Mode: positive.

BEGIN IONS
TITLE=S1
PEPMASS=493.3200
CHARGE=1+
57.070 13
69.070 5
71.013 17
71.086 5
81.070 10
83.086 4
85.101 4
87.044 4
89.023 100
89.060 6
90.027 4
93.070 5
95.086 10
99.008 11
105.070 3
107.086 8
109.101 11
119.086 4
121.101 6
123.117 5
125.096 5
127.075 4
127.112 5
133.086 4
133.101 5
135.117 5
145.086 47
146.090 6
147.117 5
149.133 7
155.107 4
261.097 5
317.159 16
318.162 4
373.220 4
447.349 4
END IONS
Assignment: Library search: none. Formula candidates: C25H49O7S+ (97% of fragment height). By mass alone: 149.133 C11H17+, 135.117 C10H15+, 121.101 C9H13+, 109.101 C8H13+, 107.086 C8H11+, 99.008 C4H3O3+, 95.086 C7H11+, 93.070 C7H9+, 89.060 C4H9O2+, 89.023 C3H5O3+, 81.070 C6H9+, 71.086 C5H11+, 71.013 C3H3O2+, 57.070 C4H9+. Retention 5.1 min.

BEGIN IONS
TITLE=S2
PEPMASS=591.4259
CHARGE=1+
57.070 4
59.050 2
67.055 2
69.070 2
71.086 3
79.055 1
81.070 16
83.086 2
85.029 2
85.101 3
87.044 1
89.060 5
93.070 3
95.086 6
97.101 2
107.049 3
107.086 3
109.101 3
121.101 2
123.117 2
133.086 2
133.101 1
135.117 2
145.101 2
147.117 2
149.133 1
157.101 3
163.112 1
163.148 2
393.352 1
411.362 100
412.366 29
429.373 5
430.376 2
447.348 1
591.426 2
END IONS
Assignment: [M+H]+ of C35H58O7; a weak lead is CCC(CCC(C)C1CCC2C3C(=O)C=C4CC(OC5OC(CO)C(O)C(O)C5O)CCC4(C)C3CCC12C)C(C)C or something close to it. Class: Steroids and steroid derivatives. Estimated probability 0.67. Retention 5.1 min.
Peak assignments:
  591.426 precursor
  429.373 C29H49O2+
  411.362 C29H47O+
  95.086 C7H11+
  81.070 C6H9+
Candidates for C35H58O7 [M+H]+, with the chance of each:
  CCC(CCC(C)C1CCC2C3C(=O)C=C4CC(OC5OC(CO)C(O)C(O)C5O)CCC4(C)C3CCC12C)C(C)C: 0.67
  not listed: 0.33

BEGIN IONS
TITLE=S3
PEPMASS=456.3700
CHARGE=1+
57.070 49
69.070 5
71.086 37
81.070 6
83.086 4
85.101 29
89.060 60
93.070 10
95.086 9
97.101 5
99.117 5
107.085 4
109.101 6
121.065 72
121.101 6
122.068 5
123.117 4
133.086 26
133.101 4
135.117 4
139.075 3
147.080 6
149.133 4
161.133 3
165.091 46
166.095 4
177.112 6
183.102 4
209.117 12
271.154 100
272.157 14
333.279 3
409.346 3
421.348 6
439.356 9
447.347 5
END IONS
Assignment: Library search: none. No confident formula. By mass alone: 121.101 C9H13+, 109.101 C8H13+, 95.086 C7H11+, 93.070 C7H9+, 89.060 C4H9O2+, 85.101 C6H13+, 81.070 C6H9+, 71.086 C5H11+, 57.070 C4H9+. Possible markers: 89.060 (polyethylene glycol unit). Retention 5.1 min.

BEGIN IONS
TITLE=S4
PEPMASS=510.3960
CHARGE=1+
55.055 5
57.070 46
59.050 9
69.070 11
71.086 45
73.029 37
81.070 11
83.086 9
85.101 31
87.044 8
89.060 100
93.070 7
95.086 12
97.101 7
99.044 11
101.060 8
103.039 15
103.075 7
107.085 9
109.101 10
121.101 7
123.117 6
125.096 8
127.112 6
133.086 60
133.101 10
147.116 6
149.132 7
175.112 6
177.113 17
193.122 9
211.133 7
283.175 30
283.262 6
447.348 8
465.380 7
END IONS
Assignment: Ion C26H56NO8+, likely [M+NH4]+ of C26H52O8; structure open. This scan alone may not settle the call. Estimated probability 0.73. Retention 5.1 min.
Peak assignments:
  465.380 C25H53O7+ (CH3NO lost)
  283.175 C12H27O7+
  211.133 C12H19O3+
  193.122 C12H17O2+
  177.113 C8H17O4+
  175.112 C12H15O+
  149.132 C11H17+
  147.116 C11H15+
  133.101 C10H13+
  133.086 C6H13O3+
  127.112 C8H15O+
  125.096 C8H13O+
  123.117 C9H15+
  121.101 C9H13+
  109.101 C8H13+
  107.085 C8H11+
  103.075 C5H11O2+
  103.039 C4H7O3+
  101.060 C5H9O2+
  99.044 C5H7O2+
  97.101 C7H13+
  95.086 C7H11+
  93.070 C7H9+
  89.060 C4H9O2+
  87.044 C4H7O2+
  85.101 C6H13+
  83.086 C6H11+
  81.070 C6H9+
  73.029 C3H5O2+
  71.086 C5H11+
  69.070 C5H9+
  59.050 C3H7O+
  57.070 C4H9+
  55.055 C4H7+

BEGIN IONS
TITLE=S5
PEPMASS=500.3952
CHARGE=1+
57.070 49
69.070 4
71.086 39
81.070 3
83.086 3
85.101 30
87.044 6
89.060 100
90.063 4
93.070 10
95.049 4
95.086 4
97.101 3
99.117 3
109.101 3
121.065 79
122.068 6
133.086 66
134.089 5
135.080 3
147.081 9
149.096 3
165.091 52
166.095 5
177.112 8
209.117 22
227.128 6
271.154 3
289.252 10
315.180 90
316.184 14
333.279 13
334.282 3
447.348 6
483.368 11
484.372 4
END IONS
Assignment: [M+NH4]+ of C28H50O6; a weak lead is CCCCCCCCCCCCc1ccc(OCCOCCOCCOCCOCCO)cc1 or something close to it. Class: Benzene and substituted derivatives. Estimated probability 0.51. Retention 5.1 min.
Peak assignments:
  483.368 C28H51O6+ (NH3 lost)
  447.348 C28H47O4+ (2 H2O + NH3 lost)
  315.180 C16H27O6+
  227.128 C12H19O4+
  209.117 C12H17O3+
  165.091 C10H13O2+
  147.081 C10H11O+
  121.065 C8H9O+
  95.049 C6H7O+
  93.070 C7H9+
  87.044 C4H7O2+
  85.101 C6H13+
  71.086 C5H11+
  57.070 C4H9+
Candidates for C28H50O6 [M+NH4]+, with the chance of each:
  CCCCCCCCCCCCc1ccc(OCCOCCOCCOCCOCCO)cc1: 0.17
  CCCCCCCCCC(C)(C)c1ccc(OCCOCCOCCOCCOCCO)cc1 (in silico): 0.05
  not listed: 0.78

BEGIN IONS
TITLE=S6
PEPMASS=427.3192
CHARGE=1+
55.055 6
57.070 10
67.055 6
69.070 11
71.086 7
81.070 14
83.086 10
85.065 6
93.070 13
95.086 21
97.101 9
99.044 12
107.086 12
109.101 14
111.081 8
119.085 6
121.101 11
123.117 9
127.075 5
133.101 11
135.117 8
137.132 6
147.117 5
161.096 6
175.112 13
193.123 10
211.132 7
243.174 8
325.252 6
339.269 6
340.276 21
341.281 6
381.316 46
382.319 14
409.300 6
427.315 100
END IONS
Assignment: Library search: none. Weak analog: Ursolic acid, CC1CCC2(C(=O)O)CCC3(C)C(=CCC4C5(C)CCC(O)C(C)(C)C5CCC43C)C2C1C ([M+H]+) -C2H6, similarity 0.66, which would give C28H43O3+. Formula candidates: C28H43O3+ (95% of fragment height); C26H44NaO3+ (100% of fragment height). Under C28H43O3+: assigned ions: 381.316 C27H41O+, 339.269 C24H35O+, 325.252 C23H33O+, 243.174 C17H23O+, 211.132 C12H19O3+, 193.123 C12H17O2+, 175.112 C12H15O+, 161.096 C11H13O+, 147.117 C11H15+, 137.132 C10H17+, 135.117 C10H15+, 133.101 C10H13+, 127.075 C7H11O2+, 123.117 C9H15+, 121.101 C9H13+, 119.085 C9H11+, 111.081 C7H11O+, 109.101 C8H13+, 107.086 C8H11+, 99.044 C5H7O2+, 97.101 C7H13+, 95.086 C7H11+, 93.070 C7H9+, 85.065 C5H9O+, 83.086 C6H11+, 81.070 C6H9+, 71.086 C5H11+, 69.070 C5H9+, 67.055 C5H7+, 57.070 C4H9+, 55.055 C4H7+. Neutral losses: CH2O2 to 381.316. Retention 5.1 min.

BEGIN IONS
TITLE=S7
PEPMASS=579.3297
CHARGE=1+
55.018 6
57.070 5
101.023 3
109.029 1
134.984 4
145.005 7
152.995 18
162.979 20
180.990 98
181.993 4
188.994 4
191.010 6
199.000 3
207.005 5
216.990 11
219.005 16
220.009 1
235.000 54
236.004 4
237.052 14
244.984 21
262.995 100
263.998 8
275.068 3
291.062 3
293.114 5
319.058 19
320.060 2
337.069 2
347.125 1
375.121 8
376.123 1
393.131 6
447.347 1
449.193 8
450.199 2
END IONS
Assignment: Ion formula probably C28H52O10P+. Estimated probability 0.67. Retention 5.1 min.
Peak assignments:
  449.193 C20H34O9P+
  393.131 C16H26O9P+
  293.114 C12H22O6P+
  262.995 C8H8O8P+
  244.984 C8H6O7P+
  237.052 C8H14O6P+
  235.000 C7H8O7P+
  219.005 C7H8O6P+
  216.990 C7H6O6P+
  207.005 C6H8O6P+
  191.010 C6H8O5P+
  180.990 C4H6O6P+
  162.979 C4H4O5P+
  152.995 C3H6O5P+
  145.005 C5H6O3P+
  134.984 C3H4O4P+
  57.070 C4H9+
  55.018 C3H3O+

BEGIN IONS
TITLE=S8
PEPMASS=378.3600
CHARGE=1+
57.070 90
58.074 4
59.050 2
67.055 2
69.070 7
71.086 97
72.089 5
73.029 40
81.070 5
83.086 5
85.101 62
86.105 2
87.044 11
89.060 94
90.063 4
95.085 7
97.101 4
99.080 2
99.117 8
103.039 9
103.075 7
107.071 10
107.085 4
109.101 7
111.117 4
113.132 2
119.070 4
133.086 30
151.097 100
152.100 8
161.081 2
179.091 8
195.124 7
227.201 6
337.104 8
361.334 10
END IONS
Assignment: [M+NH4]+ of C21H44O4; a weak lead is 2-[2-(2-pentadecoxyethoxy)ethoxy]ethanol, CCCCCCCCCCCCCCCOCCOCCOCCO or something close to it. Class: Organooxygen compounds. This scan alone may not settle the call. Estimated probability 0.56. Retention 5.1 min.
Peak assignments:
  361.334 C21H45O4+ (NH3 lost)
  151.097 C6H15O4+
  109.101 C8H13+
  107.071 C4H11O3+
  103.075 C5H11O2+
  103.039 C4H7O3+
  99.117 C7H15+
  97.101 C7H13+
  95.085 C7H11+
  87.044 C4H7O2+
  85.101 C6H13+
  83.086 C6H11+
  81.070 C6H9+
  73.029 C3H5O2+
  71.086 C5H11+
  69.070 C5H9+
  57.070 C4H9+
Candidates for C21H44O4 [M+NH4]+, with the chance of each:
  2-[2-(2-pentadecoxyethoxy)ethoxy]ethanol, CCCCCCCCCCCCCCCOCCOCCOCCO: 0.56
  not listed: 0.44

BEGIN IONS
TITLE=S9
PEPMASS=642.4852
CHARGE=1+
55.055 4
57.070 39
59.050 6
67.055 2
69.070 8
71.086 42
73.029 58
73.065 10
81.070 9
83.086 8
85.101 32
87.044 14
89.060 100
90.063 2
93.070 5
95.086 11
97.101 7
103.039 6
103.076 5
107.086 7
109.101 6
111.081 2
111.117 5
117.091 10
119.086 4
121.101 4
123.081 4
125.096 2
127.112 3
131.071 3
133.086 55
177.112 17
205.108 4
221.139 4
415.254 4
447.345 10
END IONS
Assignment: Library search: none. No confident formula. By mass alone: 111.117 C8H15+, 109.101 C8H13+, 107.086 C8H11+, 103.039 C4H7O3+, 97.101 C7H13+, 95.086 C7H11+, 89.060 C4H9O2+, 87.044 C4H7O2+, 85.101 C6H13+, 83.086 C6H11+, 81.070 C6H9+, 73.029 C3H5O2+, 71.086 C5H11+, 69.070 C5H9+, 59.050 C3H7O+, 57.070 C4H9+. Possible markers: 89.060 (polyethylene glycol unit). Retention 5.1 min.

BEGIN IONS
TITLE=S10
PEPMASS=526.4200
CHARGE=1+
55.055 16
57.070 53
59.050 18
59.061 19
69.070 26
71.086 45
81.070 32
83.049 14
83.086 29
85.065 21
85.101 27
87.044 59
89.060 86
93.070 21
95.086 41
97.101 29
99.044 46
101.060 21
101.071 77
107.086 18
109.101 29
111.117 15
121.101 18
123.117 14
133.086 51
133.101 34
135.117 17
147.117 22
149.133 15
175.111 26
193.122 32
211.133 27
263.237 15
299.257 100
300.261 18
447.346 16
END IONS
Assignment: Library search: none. No confident formula. By mass alone: 149.133 C11H17+, 147.117 C11H15+, 135.117 C10H15+, 133.101 C10H13+, 123.117 C9H15+, 121.101 C9H13+, 111.117 C8H15+, 109.101 C8H13+, 107.086 C8H11+, 101.071 C4H9N2O+, 101.060 C5H9O2+, 97.101 C7H13+, 95.086 C7H11+, 93.070 C7H9+, 89.060 C4H9O2+, 87.044 C4H7O2+, 85.101 C6H13+, 83.086 C6H11+, 81.070 C6H9+, 71.086 C5H11+, 69.070 C5H9+, 59.061 C2H7N2+, 59.050 C3H7O+, 57.070 C4H9+, 55.055 C4H7+. Possible markers: 89.060 (polyethylene glycol unit). Retention 5.1 min.

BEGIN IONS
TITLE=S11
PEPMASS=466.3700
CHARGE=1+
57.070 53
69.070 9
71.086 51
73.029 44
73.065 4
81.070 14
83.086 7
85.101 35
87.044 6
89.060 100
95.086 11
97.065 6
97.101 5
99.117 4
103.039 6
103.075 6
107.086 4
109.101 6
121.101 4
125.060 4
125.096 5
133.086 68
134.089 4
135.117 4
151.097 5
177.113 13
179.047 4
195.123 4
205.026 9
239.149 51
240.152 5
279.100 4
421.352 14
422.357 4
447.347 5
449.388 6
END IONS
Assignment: Ion C24H52NO7+, likely [M+NH4]+ of C24H48O7; structure open. This scan alone may not settle the call. Estimated probability 0.85. Retention 5.1 min.
Peak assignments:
  421.352 C23H49O6+ (CH3NO lost)
  239.149 C10H23O6+
  195.123 C8H19O5+
  151.097 C6H15O4+
  135.117 C10H15+
  125.096 C8H13O+
  121.101 C9H13+
  109.101 C8H13+
  107.086 C8H11+
  103.075 C5H11O2+
  103.039 C4H7O3+
  99.117 C7H15+
  97.101 C7H13+
  97.065 C6H9O+
  95.086 C7H11+
  87.044 C4H7O2+
  85.101 C6H13+
  83.086 C6H11+
  81.070 C6H9+
  73.029 C3H5O2+
  71.086 C5H11+
  69.070 C5H9+
  57.070 C4H9+
Candidates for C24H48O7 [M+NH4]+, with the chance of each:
  CCCCCCCCCCCCCC(=O)OCCOCCOCCOCCOCCO: 0.28
  not listed: 0.72

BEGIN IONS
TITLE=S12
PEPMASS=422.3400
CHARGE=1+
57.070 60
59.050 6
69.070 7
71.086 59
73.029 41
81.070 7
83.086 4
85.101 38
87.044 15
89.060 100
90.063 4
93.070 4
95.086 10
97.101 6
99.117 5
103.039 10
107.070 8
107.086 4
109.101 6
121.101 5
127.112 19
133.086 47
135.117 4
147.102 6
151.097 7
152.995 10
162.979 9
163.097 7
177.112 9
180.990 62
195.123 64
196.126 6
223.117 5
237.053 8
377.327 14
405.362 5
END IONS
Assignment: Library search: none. No confident formula. By mass alone: 109.101 C8H13+, 107.070 C4H11O3+, 103.039 C4H7O3+, 99.117 C7H15+, 97.101 C7H13+, 95.086 C7H11+, 89.060 C4H9O2+, 87.044 C4H7O2+, 85.101 C6H13+, 81.070 C6H9+, 73.029 C3H5O2+, 71.086 C5H11+, 69.070 C5H9+, 59.050 C3H7O+, 57.070 C4H9+. Possible markers: 89.060 (polyethylene glycol unit). Retention 5.1 min.

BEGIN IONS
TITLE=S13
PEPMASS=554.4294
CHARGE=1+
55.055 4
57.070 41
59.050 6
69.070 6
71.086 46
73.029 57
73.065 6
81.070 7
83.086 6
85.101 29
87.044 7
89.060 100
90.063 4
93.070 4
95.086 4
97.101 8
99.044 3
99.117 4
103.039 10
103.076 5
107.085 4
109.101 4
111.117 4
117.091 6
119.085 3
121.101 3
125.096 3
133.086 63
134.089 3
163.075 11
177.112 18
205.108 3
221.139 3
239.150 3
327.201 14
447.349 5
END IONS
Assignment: Ion C28H60NO9+, likely [M+NH4]+ of C28H56O9; structure open. This scan alone may not settle the call. Estimated probability 0.74. Retention 5.1 min.
Peak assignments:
  327.201 C14H31O8+
  177.112 C8H17O4+
  163.075 C10H11O2+
  133.086 C6H13O3+
  117.091 C6H13O2+
  109.101 C8H13+
  103.076 C5H11O2+
  103.039 C4H7O3+
  97.101 C7H13+
  95.086 C7H11+
  93.070 C7H9+
  89.060 C4H9O2+
  87.044 C4H7O2+
  85.101 C6H13+
  83.086 C6H11+
  81.070 C6H9+
  73.065 C4H9O+
  73.029 C3H5O2+
  71.086 C5H11+
  69.070 C5H9+
  59.050 C3H7O+
  57.070 C4H9+
Candidates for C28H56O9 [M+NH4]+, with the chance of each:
  CCCCCCCCCCCCCC(=O)OCCOCCOCCOCCOCCOCCOCCO: 0.18
  not listed: 0.82

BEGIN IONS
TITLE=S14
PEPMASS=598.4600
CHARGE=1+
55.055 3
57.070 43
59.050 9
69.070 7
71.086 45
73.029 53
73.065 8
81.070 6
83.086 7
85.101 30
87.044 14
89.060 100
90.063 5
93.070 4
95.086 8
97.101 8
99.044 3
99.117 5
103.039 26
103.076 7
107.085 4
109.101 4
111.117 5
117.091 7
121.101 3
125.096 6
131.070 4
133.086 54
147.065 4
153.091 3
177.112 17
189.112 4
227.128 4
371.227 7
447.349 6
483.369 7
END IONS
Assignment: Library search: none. No confident formula. By mass alone: 103.039 C4H7O3+, 97.101 C7H13+, 95.086 C7H11+, 89.060 C4H9O2+, 87.044 C4H7O2+, 85.101 C6H13+, 83.086 C6H11+, 81.070 C6H9+, 73.029 C3H5O2+, 71.086 C5H11+, 69.070 C5H9+, 59.050 C3H7O+, 57.070 C4H9+. Possible markers: 89.060 (polyethylene glycol unit). Retention 5.0 min.

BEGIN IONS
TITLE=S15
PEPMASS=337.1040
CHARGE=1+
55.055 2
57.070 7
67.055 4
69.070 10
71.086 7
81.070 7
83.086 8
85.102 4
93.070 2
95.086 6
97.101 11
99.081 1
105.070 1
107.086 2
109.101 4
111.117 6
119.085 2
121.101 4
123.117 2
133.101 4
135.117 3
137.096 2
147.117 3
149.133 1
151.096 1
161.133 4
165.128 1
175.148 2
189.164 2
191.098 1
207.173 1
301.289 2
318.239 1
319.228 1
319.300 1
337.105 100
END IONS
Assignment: Ion C18H18NaO5+, likely [M+Na]+ of C18H18O5; structure open. Estimated probability 0.81. Retention 5.1 min.
Peak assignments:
  337.105 precursor
  147.117 C11H15+
  137.096 C9H13O+
  135.117 C10H15+
  133.101 C10H13+
  121.101 C9H13+
  119.085 C9H11+
  109.101 C8H13+
  107.086 C8H11+
  105.070 C8H9+
  99.081 C6H11O+
  97.101 C7H13+
  95.086 C7H11+
  93.070 C7H9+
  85.102 C6H13+
  83.086 C6H11+
  81.070 C6H9+
  71.086 C5H11+
  69.070 C5H9+
  67.055 C5H7+
  57.070 C4H9+
  55.055 C4H7+

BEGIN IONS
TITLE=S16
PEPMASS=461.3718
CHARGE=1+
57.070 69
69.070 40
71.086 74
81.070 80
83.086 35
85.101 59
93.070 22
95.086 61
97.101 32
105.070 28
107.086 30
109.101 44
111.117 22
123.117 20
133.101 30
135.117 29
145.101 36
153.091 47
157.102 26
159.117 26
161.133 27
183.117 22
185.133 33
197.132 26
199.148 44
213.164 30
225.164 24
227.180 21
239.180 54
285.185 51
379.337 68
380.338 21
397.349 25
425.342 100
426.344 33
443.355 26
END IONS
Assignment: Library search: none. No confident formula. By mass alone: 161.133 C12H17+, 159.117 C12H15+, 157.102 C12H13+, 145.101 C11H13+, 135.117 C10H15+, 133.101 C10H13+, 123.117 C9H15+, 111.117 C8H15+, 109.101 C8H13+, 107.086 C8H11+, 105.070 C8H9+, 97.101 C7H13+, 95.086 C7H11+, 93.070 C7H9+, 85.101 C6H13+, 83.086 C6H11+, 81.070 C6H9+, 71.086 C5H11+, 69.070 C5H9+, 57.070 C4H9+. Retention 5.0 min.

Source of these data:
Sample origin: Homo sapiens
Mass spectrometer: Q Exactive
Time: day 4
Material: arm skin swab
Method: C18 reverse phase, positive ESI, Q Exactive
Extract: ethanol-water (9:1)
Repository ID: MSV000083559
